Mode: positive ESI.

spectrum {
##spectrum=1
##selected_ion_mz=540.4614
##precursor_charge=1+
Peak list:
[76.0396, 100] (C2H6NO2+);[298.2363, 37] (C17H32NO3+);[205.1942, 15] (C15H25+);[135.1163, 14] (C10H15+);[89.0599, 12]
[223.2045, 12] (C15H27O+);[83.0857, 11] (C6H11+);[109.1009, 11] (C8H13+);[133.0853, 10];[123.1165, 9] (C9H15+)
[95.0857, 9] (C7H11+);[121.1008, 9] (C9H13+);[81.0699, 8] (C6H9+);[149.1318, 8] (C11H17+);[97.1014, 8] (C7H13+)
[73.0287, 7] (C3H5O2+);[69.0703, 7] (C5H9+);[111.1166, 5] (C8H15+)
}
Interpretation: Tentatively CC(C)CCCCCCCCCCCC(=O)OC(CCCCCCCCCC(C)C)CC(=O)NCC(=O)O or a related isomer (C32H61NO5, [M+H]+). Class: Carboxylic acids and derivatives. Confidence 0.52. It comes off at 23.7 min.
Possible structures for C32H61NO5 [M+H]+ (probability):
0.36 CC(C)CCCCCCCCCCCC(=O)OC(CCCCCCCCCC(C)C)CC(=O)NCC(=O)O
0.06 2-(8-pentadecanoyloxypentadecanoylamino)acetic acid, CCCCCCCCCCCCCCC(=O)OC(CCCCCCC)CCCCCCC(=O)NCC(=O)O
0.04 CC(C)CCCCCCCCCCC(=O)OC(CCCCCCCCCCC(C)C)CC(=O)NCC(=O)O
0.54 none of these

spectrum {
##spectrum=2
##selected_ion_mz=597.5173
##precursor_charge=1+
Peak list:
[115.0864, 100] (C5H11N2O+);[70.0654, 27] (C4H8N+);[337.2836, 22] (C20H37N2O2+);[355.2928, 12];[338.2679, 11] (C20H36NO3+)
[319.2729, 10] (C20H35N2O+);[116.0704, 9] (C5H10NO2+);[76.0396, 8] (C2H6NO2+);[312.2523, 5] (C18H34NO3+);[74.0967, 5] (C4H12N+)
[357.3102, 4] (C20H41N2O3+);[141.0652, 4];[83.0857, 4]
}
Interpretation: C35H69N2O5+; most likely C35H68N2O5 as [M+H]+. No structure assigned. Class: Carboxylic acids and derivatives. Confidence 0.98. It comes off at 23.8 min.
Possible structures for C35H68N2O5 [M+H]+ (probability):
0.10 CCCCCCCCCCCCC(CC(=O)NC(CCCN)C(=O)O)OC(=O)CCCCCCCCCCCC(C)C (in silico)
0.05 CC(C)CCCCCCCCCCCC(=O)OC(CCCCCCCCCC(C)C)CC(=O)NC(CCCN)C(=O)O (in silico)
0.03 CCCCCCCCCCCCCCC(=O)OC(CCCCCCC)CCCCCCC(=O)NC(CCCN)C(=O)O
0.03 5-amino-2-(9-undecanoyloxynonadecanoylamino)pentanoic acid, CCCCCCCCCCC(=O)OC(CCCCCCCCCC)CCCCCCCC(=O)NC(CCCN)C(=O)O
0.79 none of these

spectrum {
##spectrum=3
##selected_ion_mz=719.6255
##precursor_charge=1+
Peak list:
[129.1017, 100] (C6H13N2O+);[437.3719, 42] (C26H49N2O3+);[84.0809, 25] (C5H10N+);[719.6263, 24] (C44H83N2O5+ (precursor));[419.3611, 22] (C26H47N2O2+)
[455.3821, 15] (C26H51N2O4+);[406.3296, 13] (C25H44NO3+);[401.3508, 13] (C26H45N2O+);[147.1121, 13] (C6H15N2O2+);[116.0703, 12] (C5H10NO2+)
[173.0913, 5] (C7H13N2O3+);[155.0809, 5] (C7H11N2O2+);[70.0655, 4] (C4H8N+);[291.2669, 4]
}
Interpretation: Tentatively CCCCCCCC=CCCCCCCCC(=O)OC(CCCC=CCCCCCCCC)CCCCCCCC(=O)NC(CCCN)C(=O)O or a related isomer (C44H82N2O5, [M+H]+). Class: Carboxylic acids and derivatives. Confidence 0.52. It comes off at 23.8 min.

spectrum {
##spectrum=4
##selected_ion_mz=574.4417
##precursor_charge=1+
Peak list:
[318.3138, 100];[574.4411, 22] (C33H61NNaO5+ (precursor));[336.3245, 17];[306.3140, 11] (C21H40N+)
}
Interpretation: C33H61NNaO5+; most likely C33H61NO5 as [M+Na]+. No structure assigned. Class: Carboxylic acids and derivatives. Another ion of the same compound would help confirm this. Confidence 0.89. It comes off at 23.8 min.

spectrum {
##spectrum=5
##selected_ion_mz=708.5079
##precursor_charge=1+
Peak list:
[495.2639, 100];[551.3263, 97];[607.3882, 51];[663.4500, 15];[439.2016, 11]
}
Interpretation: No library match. Tentative formulas, best first: C44H71NO4P+ (score 0.10, explains 100%). It comes off at 23.8 min.

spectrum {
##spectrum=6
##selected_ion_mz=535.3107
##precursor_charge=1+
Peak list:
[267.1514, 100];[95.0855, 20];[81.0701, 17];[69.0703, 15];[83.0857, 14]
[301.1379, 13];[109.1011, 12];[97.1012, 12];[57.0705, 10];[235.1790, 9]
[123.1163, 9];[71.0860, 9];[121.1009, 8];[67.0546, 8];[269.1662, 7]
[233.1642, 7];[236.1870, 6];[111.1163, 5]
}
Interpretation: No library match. No formula scored well. Fragments with one fitting formula: 123.1163 C9H15+, 121.1009 C9H13+, 111.1163 C8H15+, 109.1011 C8H13+, 97.1012 C7H13+, 95.0855 C7H11+, 83.0857 C6H11+, 81.0701 C6H9+, 71.0860 C5H11+, 69.0703 C5H9+, 67.0546 C5H7+. It comes off at 23.8 min.

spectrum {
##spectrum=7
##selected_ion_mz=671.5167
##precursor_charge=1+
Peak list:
[129.1017, 100] (C6H13N2O+);[637.5124, 91];[327.2628, 49] (C18H35N2O3+);[437.3718, 48] (C26H49N2O3+);[84.0809, 31] (C5H10N+)
[419.3608, 24] (C26H47N2O2+);[355.2568, 24];[337.2451, 22];[619.5027, 21];[509.3940, 14] (C29H53N2O5+)
[147.1124, 11] (C6H15N2O2+);[528.4702, 10];[116.0704, 10] (C5H10NO2+);[401.3511, 9];[455.3823, 6] (C26H51N2O4+)
[514.3499, 5];[70.0656, 5] (C4H8N+);[406.3339, 4]
}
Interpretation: Best ion formula, uncertain: C37H71N2O8+. Another ion of the same compound would help confirm this. Confidence 0.50. It comes off at 23.8 min.

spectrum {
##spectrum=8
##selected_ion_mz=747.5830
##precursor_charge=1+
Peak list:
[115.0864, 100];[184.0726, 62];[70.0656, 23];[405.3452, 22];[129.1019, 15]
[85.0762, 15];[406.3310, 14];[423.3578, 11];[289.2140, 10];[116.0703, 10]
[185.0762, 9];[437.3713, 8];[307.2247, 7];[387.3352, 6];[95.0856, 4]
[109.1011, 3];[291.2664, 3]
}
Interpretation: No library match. No formula scored well. Fragments with one fitting formula: 129.1019 C6H13N2O+, 116.0703 C5H10NO2+, 115.0864 C5H11N2O+, 85.0762 C4H9N2+, 70.0656 C4H8N+. It comes off at 23.8 min.

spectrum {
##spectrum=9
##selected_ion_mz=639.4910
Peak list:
[145.0601, 100] (C5H9N2O3+);[266.2466, 64] (C17H32NO+);[106.0498, 50] (C3H8NO3+);[237.2202, 36] (C16H29O+);[294.2413, 35] (C18H32NO2+)
[381.2729, 35] (C21H37N2O4+);[219.2099, 20] (C16H27+);[399.2835, 17] (C21H39N2O5+);[60.0449, 16] (C2H6NO+);[97.1012, 14] (C7H13+)
[312.2520, 11] (C18H34NO3+);[123.1164, 11] (C9H15+);[83.0856, 10] (C6H11+);[109.1011, 10] (C8H13+);[95.0855, 10] (C7H11+)
[135.1162, 9] (C10H15+);[163.0704, 9] (C5H11N2O4+);[284.2579, 8] (C17H34NO2+)
}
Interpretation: C36H67N2O7+; most likely C36H66N2O7 as [M+H]+. No structure assigned. Class: Carboxylic acids and derivatives. Confidence 0.98. It comes off at 23.8 min.
Possible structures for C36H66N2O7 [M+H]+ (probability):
0.30 CC(C)CCCCCCCC=CCCC(=O)OC(CCCCCCCCCCC(C)C)CC(=O)NCC(=O)NC(CO)C(=O)O
0.11 CCCCCC=CCCCCCCCC(=O)OC(CCCCCCCC)CCCCCCC(=O)NCC(=O)NC(CO)C(=O)O
0.59 none of these

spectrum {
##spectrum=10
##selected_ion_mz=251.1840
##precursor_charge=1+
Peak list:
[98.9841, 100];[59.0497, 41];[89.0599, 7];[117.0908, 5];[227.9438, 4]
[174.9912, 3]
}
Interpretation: The ion is C12H27O5+. Much of the strong signal is not assigned to this ion. It comes off at 23.8 min.

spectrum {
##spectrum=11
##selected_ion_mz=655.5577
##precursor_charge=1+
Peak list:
[115.0864, 100] (C5H11N2O+);[129.1018, 94] (C6H13N2O+);[397.3408, 62] (C23H45N2O3+);[84.0809, 55] (C5H10N+);[145.0602, 26] (C5H9N2O3+)
[70.0655, 22] (C4H8N+);[365.3143, 20] (C22H41N2O2+);[251.2360, 20] (C17H31O+);[130.0858, 19] (C6H12NO2+);[147.1126, 17] (C6H15N2O2+)
[280.2625, 16] (C18H34NO+);[655.5604, 16] (C38H75N2O6+ (precursor));[106.0498, 15] (C3H8NO3+);[379.3311, 12] (C23H43N2O2+);[415.3526, 12] (C23H47N2O4+)
[366.2993, 11] (C22H40NO3+);[383.3253, 11] (C22H43N2O3+);[395.2890, 10]
}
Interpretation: C38H75N2O6+; most likely C38H74N2O6 as [M+H]+. No structure assigned. Class: Carboxylic acids and derivatives. Confidence 0.89. It comes off at 23.9 min.
Possible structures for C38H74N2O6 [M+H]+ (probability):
0.12 CC(C)CCCCCCCCCCCC(CC(=O)NC(CCCCN)C(=O)O)OC(=O)CC(O)CCCCCCCCCC(C)C (in silico)
0.04 CC(C)CCCCCCCCCCCC(O)CC(=O)NC(CCCCN)C(=O)OC(CCCCCCCCCC(C)C)CC(=O)O (in silico)
0.84 none of these

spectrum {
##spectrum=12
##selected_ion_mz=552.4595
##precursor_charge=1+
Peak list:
[76.0396, 100] (C2H6NO2+);[312.2517, 31] (C18H34NO3+);[496.2670, 18];[440.2047, 16];[81.0701, 13] (C6H9+)
[219.2096, 12] (C16H27+);[135.1163, 12] (C10H15+);[83.0857, 12] (C6H11+);[121.1008, 11] (C9H13+);[95.0855, 11] (C7H11+)
[97.1011, 10] (C7H13+);[109.1009, 10] (C8H13+);[237.2203, 10] (C16H29O+);[123.1164, 8] (C9H15+);[149.1319, 7] (C11H17+)
[57.0704, 7] (C4H9+);[69.0702, 7] (C5H9+);[384.1427, 7]
}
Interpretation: C33H62NO5+; most likely C33H61NO5 as [M+H]+. No structure assigned. Class: Carboxylic acids and derivatives. Confidence 0.97. It comes off at 23.9 min.
Possible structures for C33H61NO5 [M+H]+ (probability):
0.18 CC(C)CCCCCCCC=CCCC(=O)OC(CCCCCCCCCCC(C)C)CC(=O)NCC(=O)O
0.06 2-[8-[(Z)-pentadec-9-enoyl]oxyhexadecanoylamino]acetic acid, CCCCCC=CCCCCCCCC(=O)OC(CCCCCCCC)CCCCCCC(=O)NCC(=O)O
0.03 2-[8-[(Z)-hexadec-9-enoyl]oxypentadecanoylamino]acetic acid, CCCCCCC=CCCCCCCCC(=O)OC(CCCCCCC)CCCCCCC(=O)NCC(=O)O
0.73 none of these

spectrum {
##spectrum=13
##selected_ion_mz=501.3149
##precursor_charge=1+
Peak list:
[145.0601, 100] (C5H9N2O3+);[266.2466, 58] (C17H32NO+);[237.2203, 53] (C16H29O+);[294.2412, 44] (C18H32NO2+);[381.2726, 42] (C21H37N2O4+)
[219.2094, 29] (C16H27+);[106.0498, 21] (C3H8NO3+);[123.1166, 12] (C9H15+);[109.1010, 11] (C8H13+);[83.0856, 6] (C6H11+)
[97.1013, 5] (C7H13+);[81.0701, 5] (C6H9+);[60.0448, 5] (C2H6NO+);[121.1001, 4] (C9H13+);[399.2850, 4]
[135.1164, 4];[137.1326, 4];[67.9304, 4]
}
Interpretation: C25H45N2O8+; most likely C25H44N2O8 as [M+H]+. No structure assigned. Confidence 0.77. It comes off at 23.9 min.

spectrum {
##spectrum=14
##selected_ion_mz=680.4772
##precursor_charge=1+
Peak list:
[495.2640, 100] (C30H40O4P+);[551.3267, 66] (C34H48O4P+);[341.2676, 32];[327.2500, 21];[607.3867, 20]
[184.0730, 12] (C5H15NO4P+);[115.0864, 11];[109.1012, 7] (C8H13+);[95.0858, 7] (C7H11+);[512.2485, 6]
[57.0704, 5] (C4H9+);[439.2007, 5] (C26H32O4P+);[129.1019, 4];[81.0700, 4];[70.0651, 4]
[82.0936, 3];[310.9298, 3];[300.2994, 3]
}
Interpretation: Tentatively Tris(2,4-di-tert-butylphenyl)phosphate, CC(C)(C)c1ccc(OP(=O)(Oc2ccc(C(C)(C)C)cc2C(C)(C)C)Oc2ccc(C(C)(C)C)cc2C(C)(C)C)c(C(C)(C)C)c1 or a related isomer (C42H63O4P, [M+NH4]+). Confidence 0.58. It comes off at 23.9 min.
Possible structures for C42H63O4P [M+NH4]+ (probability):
0.36 Tris(2,4-di-tert-butylphenyl)phosphate, CC(C)(C)c1ccc(OP(=O)(Oc2ccc(C(C)(C)C)cc2C(C)(C)C)Oc2ccc(C(C)(C)C)cc2C(C)(C)C)c(C(C)(C)C)c1
0.04 tris(3,5-ditert-butylphenyl) phosphate, CC(C)(C)c1cc(OP(=O)(Oc2cc(C(C)(C)C)cc(C(C)(C)C)c2)Oc2cc(C(C)(C)C)cc(C(C)(C)C)c2)cc(C(C)(C)C)c1
0.60 none of these

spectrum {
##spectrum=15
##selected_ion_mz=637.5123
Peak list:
[129.1018, 100] (C6H13N2O+);[496.4424, 87];[637.5120, 39] (C37H69N2O6+ (precursor));[115.0864, 28] (C5H11N2O+);[437.3719, 24] (C26H49N2O3+)
[84.0810, 23] (C5H10N+);[355.2570, 23];[95.0855, 20] (C7H11+);[97.1011, 17] (C7H13+);[81.0701, 17] (C6H9+)
[83.0857, 16] (C6H11+);[123.1165, 15] (C9H15+);[109.1011, 15] (C8H13+);[337.2474, 14] (C19H33N2O3+);[70.0655, 13] (C4H8N+)
[419.3619, 11] (C26H47N2O2+);[57.0704, 10] (C4H9+);[116.0704, 10] (C5H10NO2+)
}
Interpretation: C37H69N2O6+; most likely C37H68N2O6 as [M+H]+. No structure assigned. Confidence 0.75. It comes off at 23.9 min.

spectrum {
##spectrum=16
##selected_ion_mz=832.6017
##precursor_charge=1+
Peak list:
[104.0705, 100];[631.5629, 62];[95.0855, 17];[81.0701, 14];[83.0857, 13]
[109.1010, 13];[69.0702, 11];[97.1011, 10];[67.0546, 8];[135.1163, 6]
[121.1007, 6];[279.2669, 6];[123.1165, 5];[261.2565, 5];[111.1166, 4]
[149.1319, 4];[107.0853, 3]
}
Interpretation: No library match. No formula scored well. Fragments with one fitting formula: 135.1163 C10H15+, 123.1165 C9H15+, 121.1007 C9H13+, 109.1010 C8H13+, 104.0705 C4H10NO2+, 97.1011 C7H13+, 95.0855 C7H11+, 83.0857 C6H11+, 81.0701 C6H9+, 69.0702 C5H9+, 67.0546 C5H7+. It comes off at 23.9 min.

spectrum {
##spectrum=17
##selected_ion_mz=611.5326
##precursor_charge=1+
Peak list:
[115.0864, 100] (C5H11N2O+);[70.0655, 32] (C4H8N+);[129.1018, 24] (C6H13N2O+);[130.0494, 23] (C5H8NO3+);[351.2992, 22] (C21H39N2O2+)
[369.3094, 13] (C21H41N2O3+);[352.2835, 12] (C21H38NO3+);[129.0654, 10] (C5H9N2O2+);[116.0705, 9] (C5H10NO2+);[333.2887, 9] (C21H37N2O+)
[237.2201, 9] (C16H29O+);[147.0759, 8] (C5H11N2O3+);[254.2467, 8] (C16H32NO+);[411.3557, 7];[84.0446, 7] (C4H6NO+)
[355.2578, 6] (C19H35N2O4+);[84.0811, 6] (C5H10N+);[97.1011, 5] (C7H13+)
}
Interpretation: Tentatively 5-amino-2-(9-undecanoyloxyicosanoylamino)pentanoic acid, CCCCCCCCCCCC(CCCCCCCC(=O)NC(CCCN)C(=O)O)OC(=O)CCCCCCCCCC or a related isomer (C36H70N2O5, [M+H]+). Class: Carboxylic acids and derivatives. Confidence 0.52. It comes off at 23.9 min.

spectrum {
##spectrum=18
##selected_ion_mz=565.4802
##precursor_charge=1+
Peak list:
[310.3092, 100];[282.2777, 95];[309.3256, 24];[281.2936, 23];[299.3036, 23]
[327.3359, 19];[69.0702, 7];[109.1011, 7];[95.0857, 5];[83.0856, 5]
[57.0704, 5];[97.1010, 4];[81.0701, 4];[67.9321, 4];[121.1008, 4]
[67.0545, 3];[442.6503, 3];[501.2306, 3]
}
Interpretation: The ion is C35H65O5+. This scan alone may not settle the call. Much of the strong signal is not assigned to this ion. It comes off at 23.9 min.

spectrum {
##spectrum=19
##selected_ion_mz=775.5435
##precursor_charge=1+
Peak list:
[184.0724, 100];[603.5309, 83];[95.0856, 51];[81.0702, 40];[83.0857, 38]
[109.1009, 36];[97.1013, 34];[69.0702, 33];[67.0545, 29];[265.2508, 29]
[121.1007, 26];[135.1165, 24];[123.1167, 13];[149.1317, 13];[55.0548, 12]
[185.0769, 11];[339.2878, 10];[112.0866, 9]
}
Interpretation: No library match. No formula scored well. Fragments with one fitting formula: 149.1317 C11H17+, 135.1165 C10H15+, 123.1167 C9H15+, 121.1007 C9H13+, 112.0866 C5H10N3+, 109.1009 C8H13+, 97.1013 C7H13+, 95.0856 C7H11+, 83.0857 C6H11+, 81.0702 C6H9+, 69.0702 C5H9+, 67.0545 C5H7+. It comes off at 23.9 min.

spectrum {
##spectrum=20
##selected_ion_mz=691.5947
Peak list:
[129.1018, 100] (C6H13N2O+);[409.3408, 41] (C24H45N2O3+);[84.0809, 27] (C5H10N+);[691.5965, 23] (C42H79N2O5+ (precursor));[391.3304, 23] (C24H43N2O2+)
[184.0726, 18] (C9H12O4+•);[550.4905, 17];[427.3521, 16] (C24H47N2O4+);[378.2989, 15] (C23H40NO3+);[147.1120, 14] (C6H15N2O2+)
[373.3195, 13] (C24H41N2O+);[116.0705, 12] (C5H10NO2+);[95.0856, 7] (C7H11+);[81.0701, 7] (C6H9+);[70.0655, 6] (C4H8N+)
[57.0705, 5] (C4H9+);[155.0809, 5] (C7H11N2O2+);[83.0858, 5] (C6H11+)
}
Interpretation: Tentatively CCCCCC=CCC=CCCCCCCCCCC(=O)OC(CCCCCCCC)CCCCCCCC(=O)NC(CCCN)C(=O)O or a related isomer (C42H78N2O5, [M+H]+). This scan alone may not settle the call. Confidence 0.52. It comes off at 23.9 min.

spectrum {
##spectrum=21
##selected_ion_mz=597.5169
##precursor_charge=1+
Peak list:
[115.0864, 100] (C5H11N2O+);[70.0655, 31] (C4H8N+);[337.2838, 20] (C20H37N2O2+);[76.0395, 13] (C2H6NO2+);[355.2939, 12] (C20H39N2O3+)
[319.2728, 11] (C20H35N2O+);[338.2679, 8] (C20H36NO3+);[312.2522, 6] (C18H34NO3+);[116.0701, 6] (C5H10NO2+);[74.0967, 3]
[81.0701, 3]
}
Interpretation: Tentatively 5-amino-2-(9-decanoyloxyicosanoylamino)pentanoic acid, CCCCCCCCCCCC(CCCCCCCC(=O)NC(CCCN)C(=O)O)OC(=O)CCCCCCCCC or a related isomer (C35H68N2O5, [M+H]+). Class: Carboxylic acids and derivatives. Confidence 0.52. It comes off at 23.9 min.

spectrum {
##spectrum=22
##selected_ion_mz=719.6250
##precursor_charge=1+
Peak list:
[129.1018, 100] (C6H13N2O+);[437.3721, 43] (C26H49N2O3+);[84.0809, 24] (C5H10N+);[419.3614, 21] (C26H47N2O2+);[719.6259, 20] (C44H83N2O5+ (precursor))
[455.3825, 14] (C26H51N2O4+);[406.3297, 13] (C25H44NO3+);[401.3508, 12] (C26H45N2O+);[147.1121, 11] (C6H15N2O2+);[116.0704, 10] (C5H10NO2+)
[70.0654, 5] (C4H8N+);[173.0913, 5] (C7H13N2O3+);[155.0808, 5] (C7H11N2O2+);[291.2669, 3]
}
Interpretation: Tentatively CCCCCCCC=CCCCCCCCC(=O)OC(CCCC=CCCCCCCCC)CCCCCCCC(=O)NC(CCCN)C(=O)O or a related isomer (C44H82N2O5, [M+H]+). Class: Carboxylic acids and derivatives. Confidence 0.52. It comes off at 24.0 min.

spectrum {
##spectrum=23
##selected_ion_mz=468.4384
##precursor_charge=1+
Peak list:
[368.3507, 100] (C23H46NO2+);[468.4395, 67] (C29H58NO3+ (precursor));[311.2928, 35] (C20H39O2+);[328.3205, 21] (C20H42NO2+);[62.0605, 17] (C2H8NO+)
[109.1012, 3]
}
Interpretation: Tentatively CCCCCCCCCCCCCCCCCC(=O)OCCN1C(C)(C)CC(O)CC1(C)C or a related isomer (C29H57NO3, [M+H]+). Class: Fatty Acyls. Confidence 0.70. It comes off at 24.0 min.
Possible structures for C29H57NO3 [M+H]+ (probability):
0.70 CCCCCCCCCCCCCCCCCC(=O)OCCN1C(C)(C)CC(O)CC1(C)C
0.30 none of these

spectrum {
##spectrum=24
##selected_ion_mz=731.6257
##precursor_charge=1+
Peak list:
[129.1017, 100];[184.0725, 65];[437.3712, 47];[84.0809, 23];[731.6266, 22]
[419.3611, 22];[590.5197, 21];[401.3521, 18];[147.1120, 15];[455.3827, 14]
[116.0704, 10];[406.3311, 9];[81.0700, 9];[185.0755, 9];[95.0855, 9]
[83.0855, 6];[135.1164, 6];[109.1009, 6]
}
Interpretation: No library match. No formula scored well. Fragments with one fitting formula: 147.1120 C6H15N2O2+, 135.1164 C10H15+, 129.1017 C6H13N2O+, 116.0704 C5H10NO2+, 109.1009 C8H13+, 95.0855 C7H11+, 84.0809 C5H10N+, 83.0855 C6H11+, 81.0700 C6H9+. It comes off at 24.0 min.

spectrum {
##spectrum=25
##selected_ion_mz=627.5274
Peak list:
[115.0863, 100] (C5H11N2O+);[145.0602, 26] (C5H9N2O3+);[70.0655, 24] (C4H8N+);[529.4769, 24];[351.2992, 18] (C21H39N2O2+)
[252.2310, 17] (C16H30NO+);[106.0498, 17] (C3H8NO3+);[223.2044, 12] (C15H27O+);[352.2831, 12] (C21H38NO3+);[280.2263, 11] (C17H30NO2+)
[116.0703, 9] (C5H10NO2+);[333.2879, 8];[369.3093, 7] (C21H41N2O3+);[367.2578, 7];[60.0449, 5] (C2H6NO+)
[205.1944, 5] (C15H25+);[385.2677, 5] (C20H37N2O5+);[123.1164, 4] (C9H15+)
}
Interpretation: C36H71N2O6+; most likely C36H70N2O6 as [M+H]+. No structure assigned. Confidence 0.78. It comes off at 24.0 min.

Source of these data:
Sample origin: Leeuwenhoekiella aequorea
Acquired on: Q Exactive Plus
Preparation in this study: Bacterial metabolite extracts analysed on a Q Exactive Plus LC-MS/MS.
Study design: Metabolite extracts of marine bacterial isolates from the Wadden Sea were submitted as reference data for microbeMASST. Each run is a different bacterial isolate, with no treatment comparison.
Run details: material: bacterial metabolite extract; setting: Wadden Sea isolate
Dataset: microbeMASST submission MPI Bremen
MassIVE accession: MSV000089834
